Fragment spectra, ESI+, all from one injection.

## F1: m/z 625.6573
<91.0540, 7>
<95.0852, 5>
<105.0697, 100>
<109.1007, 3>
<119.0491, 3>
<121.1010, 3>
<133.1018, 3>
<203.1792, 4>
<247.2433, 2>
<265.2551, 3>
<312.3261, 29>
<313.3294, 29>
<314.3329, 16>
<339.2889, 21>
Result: Low-mass fragments fit 105.0697 C8H9+, 91.0540 C7H7+. Eluted at 39.1 min.

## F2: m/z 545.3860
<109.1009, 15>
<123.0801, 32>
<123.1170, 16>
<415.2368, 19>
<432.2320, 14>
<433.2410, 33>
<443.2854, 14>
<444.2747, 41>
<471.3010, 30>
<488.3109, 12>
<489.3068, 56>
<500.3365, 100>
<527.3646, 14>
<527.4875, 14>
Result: Low-mass fragments fit 123.1170 C9H15+, 109.1009 C8H13+. Eluted at 39.3 min.

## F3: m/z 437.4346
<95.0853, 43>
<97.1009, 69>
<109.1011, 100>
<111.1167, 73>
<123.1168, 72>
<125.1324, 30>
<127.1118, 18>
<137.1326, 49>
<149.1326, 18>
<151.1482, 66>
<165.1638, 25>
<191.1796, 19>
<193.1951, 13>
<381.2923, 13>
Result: C29H57O2+; most likely C29H56O2 as [M+H]+. No structure assigned. Eluted at 39.4 min.
Fragment ions: 95.0853 = C7H11+ | 97.1009 = C7H13+ | 109.1011 = C8H13+ | 111.1167 = C8H15+ | 123.1168 = C9H15+ | 125.1324 = C9H17+ | 127.1118 = C8H15O+ | 137.1326 = C10H17+ | 149.1326 = C11H17+ | 151.1482 = C11H19+ | 165.1638 = C12H21+ | 191.1796 = C14H23+ | 193.1951 = C14H25+

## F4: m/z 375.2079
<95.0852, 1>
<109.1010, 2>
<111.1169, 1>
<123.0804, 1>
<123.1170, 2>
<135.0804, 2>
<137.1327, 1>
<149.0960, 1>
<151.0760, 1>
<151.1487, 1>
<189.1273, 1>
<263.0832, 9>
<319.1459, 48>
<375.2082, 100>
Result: Neutral losses: C4H8 to 319.1459. Ranked ion formulas (unconfirmed): C23H32ClO2+ (score 0.29, explains 100%). Eluted at 39.5 min.

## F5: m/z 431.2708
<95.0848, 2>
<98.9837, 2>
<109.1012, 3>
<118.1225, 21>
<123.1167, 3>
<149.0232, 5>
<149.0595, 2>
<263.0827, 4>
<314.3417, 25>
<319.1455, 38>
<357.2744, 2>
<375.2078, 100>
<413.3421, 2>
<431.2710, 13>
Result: Neutral losses: C4H8 to 375.2078. Low-mass fragments fit 118.1225 C6H16NO+. Eluted at 39.5 min.

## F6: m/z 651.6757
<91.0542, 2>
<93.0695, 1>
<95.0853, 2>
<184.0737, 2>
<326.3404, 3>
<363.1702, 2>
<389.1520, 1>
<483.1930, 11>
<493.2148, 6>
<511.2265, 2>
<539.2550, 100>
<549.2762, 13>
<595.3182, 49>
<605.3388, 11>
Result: The ion is C42H87N2O2+. A better scan would help confirm this. Some main peaks are unassigned, so the spectrum may be mixed. Eluted at 39.6 min.

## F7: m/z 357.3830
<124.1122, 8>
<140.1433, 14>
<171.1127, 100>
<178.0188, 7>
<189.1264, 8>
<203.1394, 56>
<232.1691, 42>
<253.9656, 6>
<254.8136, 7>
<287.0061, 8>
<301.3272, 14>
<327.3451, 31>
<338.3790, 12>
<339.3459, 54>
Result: Low-mass fragments fit 140.1433 C9H18N+, 124.1122 C8H14N+. Eluted at 39.7 min.

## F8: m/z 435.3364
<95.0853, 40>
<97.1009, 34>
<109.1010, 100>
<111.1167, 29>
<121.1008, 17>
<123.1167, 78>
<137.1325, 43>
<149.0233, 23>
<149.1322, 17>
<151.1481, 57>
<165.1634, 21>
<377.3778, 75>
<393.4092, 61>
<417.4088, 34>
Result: Low-mass fragments fit 165.1634 C12H21+, 151.1481 C11H19+, 149.1322 C11H17+, 137.1325 C10H17+, 123.1167 C9H15+, 121.1008 C9H13+, 111.1167 C8H15+, 109.1010 C8H13+, 97.1009 C7H13+, 95.0853 C7H11+. Eluted at 39.9 min.

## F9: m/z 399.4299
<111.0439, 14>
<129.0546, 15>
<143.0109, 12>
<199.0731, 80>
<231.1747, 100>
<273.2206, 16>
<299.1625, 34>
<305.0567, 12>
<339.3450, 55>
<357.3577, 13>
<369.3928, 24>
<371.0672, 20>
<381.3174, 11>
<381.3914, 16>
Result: Low-mass fragments fit 129.0546 C6H9O3+, 111.0439 C6H7O2+. Eluted at 39.9 min.

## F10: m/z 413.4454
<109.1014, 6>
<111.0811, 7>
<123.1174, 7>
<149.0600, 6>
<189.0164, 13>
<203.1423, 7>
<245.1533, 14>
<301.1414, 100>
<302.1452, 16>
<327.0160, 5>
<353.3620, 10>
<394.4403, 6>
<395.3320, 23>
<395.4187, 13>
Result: Low-mass fragments fit 123.1174 C9H15+, 111.0811 C7H11O+, 109.1014 C8H13+. Eluted at 39.9 min.

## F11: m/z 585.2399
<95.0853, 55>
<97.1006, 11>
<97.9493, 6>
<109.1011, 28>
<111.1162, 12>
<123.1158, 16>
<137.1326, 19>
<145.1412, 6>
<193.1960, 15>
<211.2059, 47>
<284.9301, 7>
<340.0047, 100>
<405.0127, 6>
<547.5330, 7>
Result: Low-mass fragments fit 137.1326 C10H17+, 111.1162 C8H15+, 109.1011 C8H13+, 97.1006 C7H13+, 95.0853 C7H11+. Ranked ion formulas (unconfirmed): C28H38N2NaO10+ (score 0.10, explains 58%); C34H37N2O5S+ (score 0.10, explains 61%). Eluted at 40.2 min.

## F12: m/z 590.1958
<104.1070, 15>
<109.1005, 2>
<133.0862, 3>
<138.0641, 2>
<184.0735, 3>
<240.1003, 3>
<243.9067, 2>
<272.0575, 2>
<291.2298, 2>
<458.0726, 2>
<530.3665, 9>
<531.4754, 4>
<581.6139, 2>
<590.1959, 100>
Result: Low-mass fragments fit 133.0862 C6H13O3+, 109.1005 C8H13+, 104.1070 C5H14NO+. Eluted at 40.3 min.

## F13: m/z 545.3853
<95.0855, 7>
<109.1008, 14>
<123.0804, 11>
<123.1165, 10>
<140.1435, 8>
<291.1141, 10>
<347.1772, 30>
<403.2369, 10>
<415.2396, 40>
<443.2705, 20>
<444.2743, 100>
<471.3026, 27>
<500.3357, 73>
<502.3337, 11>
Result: Low-mass fragments fit 140.1435 C9H18N+, 123.1165 C9H15+, 123.0804 C8H11O+, 109.1008 C8H13+, 95.0855 C7H11+. Eluted at 40.4 min.

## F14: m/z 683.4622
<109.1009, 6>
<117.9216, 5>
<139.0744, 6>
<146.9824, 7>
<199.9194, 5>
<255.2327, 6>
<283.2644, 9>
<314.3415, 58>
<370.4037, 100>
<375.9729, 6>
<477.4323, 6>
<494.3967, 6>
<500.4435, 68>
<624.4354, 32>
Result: Low-mass fragments fit 109.1009 C8H13+. Ranked ion formulas (unconfirmed): C40H63N2O7+ (score 0.15, explains 65%). Eluted at 40.8 min.

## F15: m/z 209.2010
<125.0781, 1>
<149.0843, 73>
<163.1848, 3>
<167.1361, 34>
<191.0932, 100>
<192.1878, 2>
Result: The ion is C13H25N2+. A better scan would help confirm this. Some main peaks are unassigned, so the spectrum may be mixed. Eluted at 40.9 min.

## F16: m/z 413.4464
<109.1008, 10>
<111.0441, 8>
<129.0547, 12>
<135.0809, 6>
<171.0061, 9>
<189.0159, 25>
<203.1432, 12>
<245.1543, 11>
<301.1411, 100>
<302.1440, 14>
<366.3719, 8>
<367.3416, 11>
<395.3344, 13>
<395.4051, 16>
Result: Low-mass fragments fit 135.0809 C9H11O+, 129.0547 C6H9O3+, 111.0441 C6H7O2+, 109.1008 C8H13+. Eluted at 41.0 min.

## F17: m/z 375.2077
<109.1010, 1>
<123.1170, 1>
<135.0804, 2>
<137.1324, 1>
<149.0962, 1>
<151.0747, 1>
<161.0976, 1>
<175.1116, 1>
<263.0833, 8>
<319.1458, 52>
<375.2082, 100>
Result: Neutral losses: C4H8 to 319.1458. Ranked ion formulas (unconfirmed): C22H32O3P+ (score 0.29, explains 96%); C23H32ClO2+ (score 0.14, explains 96%). Eluted at 41.1 min.

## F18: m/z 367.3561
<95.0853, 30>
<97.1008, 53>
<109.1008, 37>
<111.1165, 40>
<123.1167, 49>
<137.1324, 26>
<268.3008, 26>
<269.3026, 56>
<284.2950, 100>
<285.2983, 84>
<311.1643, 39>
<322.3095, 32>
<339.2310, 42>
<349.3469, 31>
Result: C24H47O2+; most likely C24H46O2 as [M+H]+. No structure assigned. Eluted at 41.2 min.

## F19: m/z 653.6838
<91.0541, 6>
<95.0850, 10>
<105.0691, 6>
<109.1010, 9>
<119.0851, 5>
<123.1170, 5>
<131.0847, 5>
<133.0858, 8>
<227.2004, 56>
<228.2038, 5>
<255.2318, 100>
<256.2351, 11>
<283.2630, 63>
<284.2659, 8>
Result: Low-mass fragments fit 133.0858 C6H13O3+, 123.1170 C9H15+, 119.0851 C9H11+, 109.1010 C8H13+, 105.0691 C8H9+, 95.0850 C7H11+, 91.0541 C7H7+. Eluted at 41.6 min.

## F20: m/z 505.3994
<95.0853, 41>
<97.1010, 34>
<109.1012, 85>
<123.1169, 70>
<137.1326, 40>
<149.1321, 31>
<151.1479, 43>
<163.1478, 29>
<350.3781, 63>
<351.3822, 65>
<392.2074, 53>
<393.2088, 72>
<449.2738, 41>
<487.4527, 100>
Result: Tentative composition C30H53N2O4+. A better scan would help confirm this. Eluted at 41.9 min.
Fragment ions: 95.0853 = C7H11+ | 97.1010 = C7H13+ | 109.1012 = C8H13+ | 123.1169 = C9H15+ | 137.1326 = C10H17+ | 149.1321 = C11H17+ | 151.1479 = C11H19+ | 163.1478 = C12H19+ | 350.3781 = C24H48N+ (C6H5NO4 lost)

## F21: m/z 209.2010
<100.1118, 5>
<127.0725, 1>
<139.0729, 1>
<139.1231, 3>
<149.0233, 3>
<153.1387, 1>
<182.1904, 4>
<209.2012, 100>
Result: C13H25N2+; most likely C13H24N2 as [M+H]+. No structure assigned. Eluted at 42.4 min.
Fragment ions: 100.1118 = C6H14N+ (C7H11N lost) | 139.1231 = C8H15N2+ (C5H10 lost) | 153.1387 = C9H17N2+ (C4H8 lost) | 182.1904 = C12H24N+ (HCN lost) | 209.2012 = C13H25N2+ (precursor)

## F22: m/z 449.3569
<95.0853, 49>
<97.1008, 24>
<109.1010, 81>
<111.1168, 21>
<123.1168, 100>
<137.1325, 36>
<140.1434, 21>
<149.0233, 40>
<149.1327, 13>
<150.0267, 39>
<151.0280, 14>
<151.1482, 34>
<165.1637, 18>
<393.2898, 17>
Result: Low-mass fragments fit 165.1637 C12H21+, 151.1482 C11H19+, 149.1327 C11H17+, 140.1434 C9H18N+, 137.1325 C10H17+, 123.1168 C9H15+, 111.1168 C8H15+, 109.1010 C8H13+, 97.1008 C7H13+, 95.0853 C7H11+. Ranked ion formulas (unconfirmed): C23H49N2O6+ (score 0.11, explains 85%). Eluted at 42.7 min.

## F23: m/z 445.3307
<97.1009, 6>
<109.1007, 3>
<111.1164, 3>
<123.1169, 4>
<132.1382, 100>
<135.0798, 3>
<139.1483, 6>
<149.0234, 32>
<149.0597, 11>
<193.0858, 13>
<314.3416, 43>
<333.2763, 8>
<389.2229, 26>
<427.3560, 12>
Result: Low-mass fragments fit 139.1483 C10H19+, 132.1382 C7H18NO+, 97.1009 C7H13+. Eluted at 42.7 min.

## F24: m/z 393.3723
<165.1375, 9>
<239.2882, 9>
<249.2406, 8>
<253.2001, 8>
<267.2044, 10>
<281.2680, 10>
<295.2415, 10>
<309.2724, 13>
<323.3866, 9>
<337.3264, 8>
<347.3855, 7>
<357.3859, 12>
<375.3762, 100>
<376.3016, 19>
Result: Tentative composition C26H49O2+. A better scan would help confirm this. Some main peaks are unassigned, so the spectrum may be mixed. Eluted at 42.9 min.

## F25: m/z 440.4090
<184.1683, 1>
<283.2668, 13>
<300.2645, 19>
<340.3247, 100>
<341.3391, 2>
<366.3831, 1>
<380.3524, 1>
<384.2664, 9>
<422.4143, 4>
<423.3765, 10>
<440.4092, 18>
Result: The ion is C27H54NO3+. A better scan would help confirm this. Some main peaks are unassigned, so the spectrum may be mixed. Eluted at 43.0 min.

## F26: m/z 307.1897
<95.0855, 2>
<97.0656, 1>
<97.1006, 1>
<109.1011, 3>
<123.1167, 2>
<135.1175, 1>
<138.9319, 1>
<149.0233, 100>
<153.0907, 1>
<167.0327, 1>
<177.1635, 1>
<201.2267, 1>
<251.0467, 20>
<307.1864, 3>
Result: C18H27O4+; most likely C18H26O4 as [M+H]+. No structure assigned. Eluted at 43.3 min.
Fragment ions: 149.0233 = C8H5O3+ (C10H22O lost)
Structure candidates for C18H26O4 [M+H]+, most likely first: Dipentyl phthalate, CCCCCOC(=O)c1ccccc1C(=O)OCCCCC, p=0.30 | Diisopentyl phthalate, CC(C)CCOC(=O)c1ccccc1C(=O)OCCC(C)C, p=0.04 | 1-O-butyl 2-O-hexyl benzene-1,2-dicarboxylate, CCCCCCOC(=O)c1ccccc1C(=O)OCCCC, p=0.03 | not listed, p=0.63

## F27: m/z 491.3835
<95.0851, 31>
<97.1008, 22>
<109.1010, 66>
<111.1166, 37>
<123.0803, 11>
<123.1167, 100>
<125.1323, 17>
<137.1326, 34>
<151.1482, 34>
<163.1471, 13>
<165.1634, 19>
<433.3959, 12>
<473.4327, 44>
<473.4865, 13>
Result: Low-mass fragments fit 165.1634 C12H21+, 151.1482 C11H19+, 137.1326 C10H17+, 125.1323 C9H17+, 123.1167 C9H15+, 123.0803 C8H11O+, 111.1166 C8H15+, 109.1010 C8H13+, 97.1008 C7H13+, 95.0851 C7H11+. Eluted at 43.4 min.

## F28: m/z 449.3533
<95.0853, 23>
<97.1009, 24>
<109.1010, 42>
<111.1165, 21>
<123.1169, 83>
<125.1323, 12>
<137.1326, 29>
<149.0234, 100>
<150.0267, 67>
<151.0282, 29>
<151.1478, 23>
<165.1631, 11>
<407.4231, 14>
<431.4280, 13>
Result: Low-mass fragments fit 165.1631 C12H21+, 151.1478 C11H19+, 137.1326 C10H17+, 125.1323 C9H17+, 123.1169 C9H15+, 111.1165 C8H15+, 109.1010 C8H13+, 97.1009 C7H13+, 95.0853 C7H11+. Eluted at 43.6 min.

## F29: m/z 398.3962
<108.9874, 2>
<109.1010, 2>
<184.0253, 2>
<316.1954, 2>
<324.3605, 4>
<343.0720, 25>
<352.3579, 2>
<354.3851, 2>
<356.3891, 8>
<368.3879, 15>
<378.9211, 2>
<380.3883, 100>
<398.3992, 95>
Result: Tentative composition C25H52NO2+. Eluted at 43.7 min.
Fragment ions: 356.3891 = C23H50NO+ (C2H2O lost) | 368.3879 = C24H50NO+ (CH2O lost) | 380.3883 = C25H50NO+ (H2O lost) | 398.3992 = C25H52NO2+ (precursor)

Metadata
Organism or sample type: Homo sapiens
Instrument: LTQ Orbitrap Velos
Method: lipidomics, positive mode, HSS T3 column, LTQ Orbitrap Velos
Treatment: icMERS-CoV infection
Time: 24 h
Material: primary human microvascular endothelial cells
Extract: MPLEx chloroform phase (lipids)
Data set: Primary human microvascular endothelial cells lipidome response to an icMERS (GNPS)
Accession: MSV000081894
